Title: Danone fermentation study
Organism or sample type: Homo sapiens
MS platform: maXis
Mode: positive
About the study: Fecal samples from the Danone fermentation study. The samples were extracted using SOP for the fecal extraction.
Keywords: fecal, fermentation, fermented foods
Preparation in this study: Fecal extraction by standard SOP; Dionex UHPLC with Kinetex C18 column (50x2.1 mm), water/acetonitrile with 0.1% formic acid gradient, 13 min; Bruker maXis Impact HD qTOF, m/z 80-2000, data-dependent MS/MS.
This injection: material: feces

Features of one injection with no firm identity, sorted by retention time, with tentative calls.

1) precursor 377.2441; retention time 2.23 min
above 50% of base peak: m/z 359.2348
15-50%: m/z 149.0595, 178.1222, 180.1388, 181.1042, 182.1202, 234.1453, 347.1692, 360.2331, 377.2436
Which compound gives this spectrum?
Likely formula C21H32N2O4 ([M+H]+, ion C21H33N2O4+).

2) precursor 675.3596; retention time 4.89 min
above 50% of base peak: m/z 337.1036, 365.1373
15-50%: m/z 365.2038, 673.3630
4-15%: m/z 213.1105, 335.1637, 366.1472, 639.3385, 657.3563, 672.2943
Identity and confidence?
Mass differences fit 2 H2O to 639.3385. Formula: undetermined. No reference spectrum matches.

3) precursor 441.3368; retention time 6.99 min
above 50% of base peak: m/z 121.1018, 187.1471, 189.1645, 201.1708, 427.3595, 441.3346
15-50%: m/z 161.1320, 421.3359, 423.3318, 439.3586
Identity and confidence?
The ion is C29H45O3+.

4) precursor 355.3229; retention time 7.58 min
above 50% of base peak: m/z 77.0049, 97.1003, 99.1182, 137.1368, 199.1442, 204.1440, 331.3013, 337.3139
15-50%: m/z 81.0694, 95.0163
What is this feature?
Mass differences fit H2O to 337.3139. By mass alone: 81.0694 C6H9+. Formula: undetermined. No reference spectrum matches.

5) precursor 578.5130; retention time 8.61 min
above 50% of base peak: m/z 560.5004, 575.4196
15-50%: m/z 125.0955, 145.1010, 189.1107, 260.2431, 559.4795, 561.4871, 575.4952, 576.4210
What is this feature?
Best ion formula, uncertain: C36H68NO4+.

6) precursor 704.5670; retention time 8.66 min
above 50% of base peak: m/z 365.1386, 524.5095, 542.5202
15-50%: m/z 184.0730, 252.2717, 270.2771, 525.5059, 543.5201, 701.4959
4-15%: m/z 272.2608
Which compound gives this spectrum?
Best ion formula, uncertain: C39H78NO9+.

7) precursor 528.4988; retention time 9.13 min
above 50% of base peak: m/z 510.4869 [C32H64NO3+ loss of H2O], 528.4974 [C32H66NO4+ precursor]
15-50%: m/z 238.2547 [C16H32N+], 256.2627 [C16H34NO+], 492.4800 [C32H62NO2+ loss of 2 H2O], 511.4935
4-15%: m/z 226.2534 [C15H32N+], 274.2772, 371.3743, 401.1766
Identity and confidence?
Likely the lipid Cer 32:0;O3 (C32H65NO4, [M+H]+). (p = 0.75)

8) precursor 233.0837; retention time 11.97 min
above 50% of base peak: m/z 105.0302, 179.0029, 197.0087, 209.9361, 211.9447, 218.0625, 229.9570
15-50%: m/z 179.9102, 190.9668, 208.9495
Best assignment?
Formula: undetermined. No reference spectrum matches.
